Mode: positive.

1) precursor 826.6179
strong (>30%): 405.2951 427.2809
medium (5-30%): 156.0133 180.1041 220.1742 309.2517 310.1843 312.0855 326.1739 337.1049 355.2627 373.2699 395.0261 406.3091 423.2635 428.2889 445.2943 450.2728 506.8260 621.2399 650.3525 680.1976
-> Likely methyl (3alpha)-3-hydroxy-12-oxocholan-24-oate, COC(=O)CCC(C)C1CCC2C3CCC4CC(O)CCC4(C)C3CC(=O)C12C or a close isomer (C25H40O4, [2M+NH4]+). Another ion of the same compound would help confirm this. Eluted at 6.9 min.

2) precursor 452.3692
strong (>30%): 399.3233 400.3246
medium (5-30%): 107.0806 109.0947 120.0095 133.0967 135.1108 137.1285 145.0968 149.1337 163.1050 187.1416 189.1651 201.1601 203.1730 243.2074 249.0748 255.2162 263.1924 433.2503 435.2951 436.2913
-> By mass alone: 163.1050 C6H15N2O3+, 135.1108 C5H15N2O2+. No formula scored well. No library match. Eluted at 7.2 min.

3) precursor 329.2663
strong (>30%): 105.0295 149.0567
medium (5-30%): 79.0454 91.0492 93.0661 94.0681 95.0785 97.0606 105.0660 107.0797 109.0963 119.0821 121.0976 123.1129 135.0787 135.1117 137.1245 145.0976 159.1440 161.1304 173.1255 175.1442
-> By mass alone: 107.0797 C3H11N2O2+. No formula scored well. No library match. Eluted at 6.7 min.

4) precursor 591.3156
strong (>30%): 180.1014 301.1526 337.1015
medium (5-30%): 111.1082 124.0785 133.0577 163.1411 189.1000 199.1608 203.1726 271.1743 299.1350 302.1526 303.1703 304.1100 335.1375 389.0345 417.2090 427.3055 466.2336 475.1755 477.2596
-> Assigned ions: 303.1703 C22H23O+, 302.1526 C21H20NO+, 301.1526 C17H21N2O3+. Tentative composition C33H43N4O6+. Likely class: Tetrapyrroles and derivatives. Eluted at 7.3 min.

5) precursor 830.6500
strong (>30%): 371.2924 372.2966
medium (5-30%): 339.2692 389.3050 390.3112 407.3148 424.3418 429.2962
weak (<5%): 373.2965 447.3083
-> Tentative composition C50H88NO8+. Another ion of the same compound would help confirm this. Eluted at 7.2 min.

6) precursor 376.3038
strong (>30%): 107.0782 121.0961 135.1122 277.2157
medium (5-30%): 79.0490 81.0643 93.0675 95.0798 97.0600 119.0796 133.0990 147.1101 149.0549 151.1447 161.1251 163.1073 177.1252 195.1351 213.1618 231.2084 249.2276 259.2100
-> Fragment formulas: 195.1351 C12H19O2+, 133.0990 C10H13+. Tentative composition C20H42NO5+. Much of the strong signal is not assigned to this ion. Eluted at 7.3 min.

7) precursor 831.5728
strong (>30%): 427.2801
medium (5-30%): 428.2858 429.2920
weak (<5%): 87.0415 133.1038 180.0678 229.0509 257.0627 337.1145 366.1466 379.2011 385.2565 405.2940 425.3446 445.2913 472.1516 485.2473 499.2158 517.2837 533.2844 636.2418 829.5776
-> Fragment formulas: 517.2837 C31H42NaO5+, 445.2913 C27H41O5+, 429.2920 C25H42NaO4+. Tentative composition C50H80NaO8+. Eluted at 6.9 min.

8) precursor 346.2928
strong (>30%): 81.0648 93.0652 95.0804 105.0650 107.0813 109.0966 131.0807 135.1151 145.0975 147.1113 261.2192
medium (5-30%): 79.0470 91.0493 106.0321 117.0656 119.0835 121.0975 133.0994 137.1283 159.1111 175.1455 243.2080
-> Fragment formulas: 261.2192 C18H29O+, 135.1151 C10H15+, 133.0994 C10H13+. Tentative composition C19H40NO4+. Much of the strong signal is not assigned to this ion. Eluted at 6.7 min.

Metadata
Organism or sample type: Mus musculus
Instrument: maXis
Preparation in this study: Feces extracted overnight in 70:30 methanol-water, homogenized; C18 HPLC or UPLC with water-acetonitrile 0.1% formic acid gradient; Bruker maXis qTOF, positive-ion data-dependent MS/MS.
Material: feces
Strain: C57BL/6NHsd
Dataset: Letrozole Treated Mice Fecal Metabolome
MassIVE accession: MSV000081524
